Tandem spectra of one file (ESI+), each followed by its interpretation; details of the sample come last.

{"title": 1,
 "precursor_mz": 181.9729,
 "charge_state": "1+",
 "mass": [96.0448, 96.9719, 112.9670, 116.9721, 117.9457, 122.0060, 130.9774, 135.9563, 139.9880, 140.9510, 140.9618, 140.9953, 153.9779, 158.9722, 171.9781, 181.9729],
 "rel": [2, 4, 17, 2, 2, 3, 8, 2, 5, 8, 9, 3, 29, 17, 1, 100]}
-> Reads as inorganic or metal-containing ion. Eluted at 641 s.

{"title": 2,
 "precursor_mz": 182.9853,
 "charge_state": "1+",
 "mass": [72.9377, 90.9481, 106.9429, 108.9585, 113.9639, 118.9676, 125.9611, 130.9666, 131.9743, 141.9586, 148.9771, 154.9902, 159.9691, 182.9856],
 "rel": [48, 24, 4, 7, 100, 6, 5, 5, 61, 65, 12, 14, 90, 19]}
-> Reads as inorganic or metal-containing ion. Eluted at 636 s.

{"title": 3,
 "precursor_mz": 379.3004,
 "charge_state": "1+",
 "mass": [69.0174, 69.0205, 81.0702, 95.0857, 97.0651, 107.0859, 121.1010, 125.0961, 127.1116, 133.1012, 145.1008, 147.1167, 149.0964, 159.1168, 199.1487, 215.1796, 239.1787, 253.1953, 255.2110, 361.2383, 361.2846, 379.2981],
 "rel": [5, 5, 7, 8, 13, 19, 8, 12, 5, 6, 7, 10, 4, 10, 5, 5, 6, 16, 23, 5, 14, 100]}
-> Formula candidates: C27H39O+ (score 0.52, explains 78%). Under C27H39O+: fragments: 255.2110 C19H27+, 253.1953 C19H25+, 239.1787 C18H23+, 215.1796 C16H23+, 199.1487 C15H19+, 159.1168 C12H15+, 149.0964 C10H13O+, 147.1167 C11H15+, 145.1008 C11H13+, 133.1012 C10H13+, 127.1116 C8H15O+, 125.0961 C8H13O+, 121.1010 C9H13+, 107.0859 C8H11+, 97.0651 C6H9O+, 95.0857 C7H11+, 81.0702 C6H9+. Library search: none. Eluted at 596 s.

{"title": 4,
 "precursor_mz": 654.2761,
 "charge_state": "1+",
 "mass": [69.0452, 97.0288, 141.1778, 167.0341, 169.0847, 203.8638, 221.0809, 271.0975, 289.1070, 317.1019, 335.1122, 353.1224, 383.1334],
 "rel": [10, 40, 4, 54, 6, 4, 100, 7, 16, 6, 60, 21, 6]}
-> Fragments with one fitting formula: 97.0288 C5H5O2+, 69.0452 C3H5N2+. No confident formula. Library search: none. Eluted at 621 s.

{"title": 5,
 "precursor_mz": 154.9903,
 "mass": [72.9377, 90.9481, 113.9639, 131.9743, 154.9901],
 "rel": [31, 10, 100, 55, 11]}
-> Reads as inorganic or metal-containing ion. Eluted at 649 s.

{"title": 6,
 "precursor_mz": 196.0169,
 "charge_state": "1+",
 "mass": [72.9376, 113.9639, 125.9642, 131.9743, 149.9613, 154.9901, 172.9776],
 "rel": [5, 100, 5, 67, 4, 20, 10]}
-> Reads as inorganic or metal-containing ion. Eluted at 628 s.

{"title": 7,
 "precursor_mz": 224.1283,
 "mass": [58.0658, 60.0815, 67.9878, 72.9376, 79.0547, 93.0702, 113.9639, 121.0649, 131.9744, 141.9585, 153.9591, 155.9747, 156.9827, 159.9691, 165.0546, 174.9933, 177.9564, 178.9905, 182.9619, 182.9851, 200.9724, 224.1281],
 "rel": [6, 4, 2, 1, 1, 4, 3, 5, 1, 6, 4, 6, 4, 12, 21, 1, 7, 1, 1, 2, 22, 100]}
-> Ion formula probably C12H18NO3+. Eluted at 597 s.

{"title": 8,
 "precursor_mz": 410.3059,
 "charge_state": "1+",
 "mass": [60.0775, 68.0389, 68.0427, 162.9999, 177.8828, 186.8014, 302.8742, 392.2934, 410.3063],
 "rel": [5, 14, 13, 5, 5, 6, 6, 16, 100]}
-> Ion formula probably C27H40NO2+. Eluted at 604 s.

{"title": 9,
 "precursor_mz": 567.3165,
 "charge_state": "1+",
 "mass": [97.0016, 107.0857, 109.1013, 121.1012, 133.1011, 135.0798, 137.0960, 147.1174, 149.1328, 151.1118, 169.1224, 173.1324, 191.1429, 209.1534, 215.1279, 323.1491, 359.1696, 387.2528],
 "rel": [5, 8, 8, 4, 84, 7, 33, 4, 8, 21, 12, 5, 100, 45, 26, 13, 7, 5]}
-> Ion formula probably C30H47O10+. Eluted at 662 s.
Assigned peaks: 387.2528: C24H35O4+ | 359.1696: C17H27O8+ | 323.1491: C17H23O6+ | 215.1279: C11H19O4+ | 209.1534: C13H21O2+ | 191.1429: C13H19O+ | 173.1324: C13H17+ | 169.1224: C10H17O2+ | 151.1118: C10H15O+ | 149.1328: C11H17+ | 147.1174: C11H15+ | 137.0960: C9H13O+ | 135.0798: C9H11O+ | 133.1011: C10H13+ | 121.1012: C9H13+ | 109.1013: C8H13+ | 107.0857: C8H11+

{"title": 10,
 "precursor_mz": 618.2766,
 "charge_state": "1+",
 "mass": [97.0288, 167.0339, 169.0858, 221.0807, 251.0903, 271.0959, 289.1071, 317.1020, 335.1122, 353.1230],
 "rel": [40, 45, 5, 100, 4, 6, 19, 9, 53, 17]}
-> Formula candidates: C28H44NO14+ (score 0.76, explains 88%). If right, neutral C28H40O14, [M+NH4]+. Under C28H44NO14+: peaks explained: 353.1230 C17H21O8+, 335.1122 C17H19O7+, 317.1020 C17H17O6+, 289.1071 C16H17O5+, 271.0959 C16H15O4+, 221.0807 C12H13O4+, 169.0858 C9H13O3+, 167.0339 C8H7O4+, 97.0288 C5H5O2+. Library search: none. Eluted at 591 s.

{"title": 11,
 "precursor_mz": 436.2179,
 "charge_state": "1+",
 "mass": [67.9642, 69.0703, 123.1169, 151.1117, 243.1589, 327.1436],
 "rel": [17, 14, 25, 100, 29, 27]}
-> Ion formula probably C19H34NO10+. Eluted at 601 s.
Ranked candidates for C19H30O10 [M+NH4]+: 13% O=C(O)CCCCCCCCC1OC(O)CC1C1(O)C(=O)OC2C(O)COC21O | 87% not listed
Assigned peaks: 327.1436: C16H23O7+ | 243.1589: C13H23O4+ | 151.1117: C10H15O+ | 123.1169: C9H15+ | 69.0703: C5H9+

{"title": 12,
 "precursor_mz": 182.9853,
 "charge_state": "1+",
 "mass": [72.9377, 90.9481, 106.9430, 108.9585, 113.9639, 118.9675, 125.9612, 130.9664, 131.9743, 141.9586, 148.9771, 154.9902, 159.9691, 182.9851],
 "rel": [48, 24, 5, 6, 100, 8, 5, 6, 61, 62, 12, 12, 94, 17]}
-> Reads as inorganic or metal-containing ion. Eluted at 591 s.

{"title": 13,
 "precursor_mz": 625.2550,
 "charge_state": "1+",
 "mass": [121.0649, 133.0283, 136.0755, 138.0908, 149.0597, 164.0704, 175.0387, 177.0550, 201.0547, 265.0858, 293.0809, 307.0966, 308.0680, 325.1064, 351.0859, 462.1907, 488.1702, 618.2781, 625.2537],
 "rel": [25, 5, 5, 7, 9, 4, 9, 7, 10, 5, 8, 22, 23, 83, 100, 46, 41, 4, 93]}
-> [M+H]+ of C36H36N2O8; probably Grossamide or its isomer, COc1cc(C2Oc3c(OC)cc(C=CC(=O)NCCc4ccc(O)cc4)cc3C2C(=O)NCCc2ccc(O)cc2)ccc1O or a near isomer. Eluted at 629 s.
Ranked candidates for C36H36N2O8 [M+H]+: 37% Grossamide or its isomer, COc1cc(C2Oc3c(OC)cc(C=CC(=O)NCCc4ccc(O)cc4)cc3C2C(=O)NCCc2ccc(O)cc2)ccc1O | 5% COc1cc(C=C(C(=O)NCCc2ccc(O)cc2)C(=Cc2ccc(O)c(OC)c2)C(=O)NCCc2ccc(O)cc2)ccc1O | 3% COc1cc(O)cc(C2Oc3c(OC)cc(C=CC(=O)NCCc4ccc(O)cc4)cc3C2C(=O)NCCc2ccc(O)cc2)c1 | 55% not listed
Assigned peaks: 625.2537: precursor | 488.1702: C28H26NO7+ | 462.1907: C27H28NO6+ | 351.0859: C20H15O6+ | 325.1064: C19H17O5+ | 308.0680: C18H12O5+• | 307.0966: C19H15O4+ | 293.0809: C18H13O4+ | 265.0858: C17H13O3+ | 201.0547: C12H9O3+ | 177.0550: C10H9O3+ | 175.0387: C10H7O3+ | 164.0704: C9H10NO2+ | 149.0597: C9H9O2+ | 138.0908: C8H12NO+ | 136.0755: C8H10NO+ | 133.0283: C8H5O2+ | 121.0649: C8H9O+

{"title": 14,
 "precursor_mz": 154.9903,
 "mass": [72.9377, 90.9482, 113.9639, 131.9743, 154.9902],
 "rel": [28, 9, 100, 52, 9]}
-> Reads as inorganic or metal-containing ion. Eluted at 594 s.

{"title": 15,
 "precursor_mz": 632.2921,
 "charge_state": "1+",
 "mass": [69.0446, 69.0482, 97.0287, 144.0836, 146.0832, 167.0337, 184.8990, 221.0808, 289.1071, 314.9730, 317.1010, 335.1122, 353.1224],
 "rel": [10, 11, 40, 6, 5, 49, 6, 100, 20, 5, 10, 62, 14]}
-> Fragments with one fitting formula: 97.0287 C5H5O2+, 69.0446 C3H5N2+. No confident formula. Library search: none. Eluted at 632 s.

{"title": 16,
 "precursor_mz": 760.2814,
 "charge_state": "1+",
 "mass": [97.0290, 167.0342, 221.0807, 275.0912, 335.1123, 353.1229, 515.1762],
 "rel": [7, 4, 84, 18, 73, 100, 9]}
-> Ion formula probably C37H46NO16+. Eluted at 653 s.
Assigned peaks: 515.1762: C23H31O13+ | 353.1229: C17H21O8+ | 335.1123: C17H19O7+ | 275.0912: C15H15O5+ | 221.0807: C12H13O4+ | 167.0342: C8H7O4+ | 97.0290: C5H5O2+

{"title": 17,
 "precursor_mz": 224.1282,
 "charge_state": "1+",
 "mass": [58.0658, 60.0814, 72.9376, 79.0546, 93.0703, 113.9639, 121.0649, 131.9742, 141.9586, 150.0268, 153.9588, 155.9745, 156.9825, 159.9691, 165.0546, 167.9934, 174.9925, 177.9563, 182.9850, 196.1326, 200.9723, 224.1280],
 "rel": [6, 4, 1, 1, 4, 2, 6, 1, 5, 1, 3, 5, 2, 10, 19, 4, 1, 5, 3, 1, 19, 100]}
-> Ion formula probably C12H18NO3+. Eluted at 656 s.

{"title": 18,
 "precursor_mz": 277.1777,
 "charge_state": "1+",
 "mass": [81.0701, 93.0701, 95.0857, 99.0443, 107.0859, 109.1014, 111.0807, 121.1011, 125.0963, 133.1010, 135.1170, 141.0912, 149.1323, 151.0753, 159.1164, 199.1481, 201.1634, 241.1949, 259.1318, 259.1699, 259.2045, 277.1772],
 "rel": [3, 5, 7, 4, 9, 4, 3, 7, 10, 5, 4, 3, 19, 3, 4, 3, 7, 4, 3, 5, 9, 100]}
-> Likely formula C15H26O3 ([M+Na]+, ion C15H26NaO3+). This ion alone may not settle the call. Eluted at 617 s.
Assigned peaks: 277.1772: precursor | 201.1634: C15H21+ | 199.1481: C15H19+ | 159.1164: C12H15+ | 151.0753: C9H11O2+ | 149.1323: C11H17+ | 141.0912: C8H13O2+ | 135.1170: C10H15+ | 133.1010: C10H13+ | 125.0963: C8H13O+ | 121.1011: C9H13+ | 111.0807: C7H11O+ | 109.1014: C8H13+ | 107.0859: C8H11+ | 99.0443: C5H7O2+ | 95.0857: C7H11+ | 93.0701: C7H9+ | 81.0701: C6H9+

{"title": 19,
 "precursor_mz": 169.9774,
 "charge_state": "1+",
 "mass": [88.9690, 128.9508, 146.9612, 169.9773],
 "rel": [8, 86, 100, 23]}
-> Reads as inorganic or metal-containing ion. Eluted at 654 s.

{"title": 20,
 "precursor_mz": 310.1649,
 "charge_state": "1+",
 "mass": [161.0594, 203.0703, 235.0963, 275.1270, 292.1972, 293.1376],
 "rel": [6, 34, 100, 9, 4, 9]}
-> Tentatively 3-O-methyl-isosecotanapartholide, C=C1C(=O)OC(C2=C(C)C(OC)CC2=O)C1CCC(C)=O (C16H20O5, [M+NH4]+). Eluted at 626 s.
Ranked candidates for C16H20O5 [M+NH4]+: 56% 3-O-methyl-isosecotanapartholide, C=C1C(=O)OC(C2=C(C)C(OC)CC2=O)C1CCC(C)=O | 44% not listed
Assigned peaks: 293.1376: C16H21O5+ | 275.1270: C16H19O4+ | 235.0963: C13H15O4+ | 161.0594: C10H9O2+

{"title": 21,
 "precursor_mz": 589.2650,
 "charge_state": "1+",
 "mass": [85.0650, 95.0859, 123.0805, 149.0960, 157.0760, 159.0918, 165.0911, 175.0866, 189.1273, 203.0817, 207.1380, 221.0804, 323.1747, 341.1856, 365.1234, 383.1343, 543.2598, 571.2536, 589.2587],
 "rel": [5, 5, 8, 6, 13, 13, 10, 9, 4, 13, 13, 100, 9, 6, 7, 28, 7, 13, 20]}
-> Precursor loses H2O to 571.2536. Fragments with one fitting formula: 165.0911 C10H13O2+, 159.0918 C10H11N2+, 157.0760 C10H9N2+, 149.0960 C10H13O+, 123.0805 C8H11O+. Formula candidates: C32H37N4O7+ (score 0.24, explains 90%). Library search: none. Eluted at 610 s.

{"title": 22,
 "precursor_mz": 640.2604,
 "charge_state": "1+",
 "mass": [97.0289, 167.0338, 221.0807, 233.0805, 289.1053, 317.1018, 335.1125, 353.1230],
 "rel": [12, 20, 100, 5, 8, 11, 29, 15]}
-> Ion formula probably C30H42NO14+. Eluted at 594 s.
Assigned peaks: 353.1230: C17H21O8+ | 335.1125: C17H19O7+ | 317.1018: C17H17O6+ | 233.0805: C13H13O4+ | 221.0807: C12H13O4+ | 167.0338: C8H7O4+ | 97.0289: C5H5O2+

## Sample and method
Sample origin: Solanum
MS platform: Q Exactive Plus
Preparation in this study: Herbarium plant material extracted; LC-MS/MS on Q Exactive Plus in positive mode.
Method: positive mode, Q Exactive Plus
Material: herbarium plant specimen
Study: RFA Herbarium Solanum samples 2018
MassIVE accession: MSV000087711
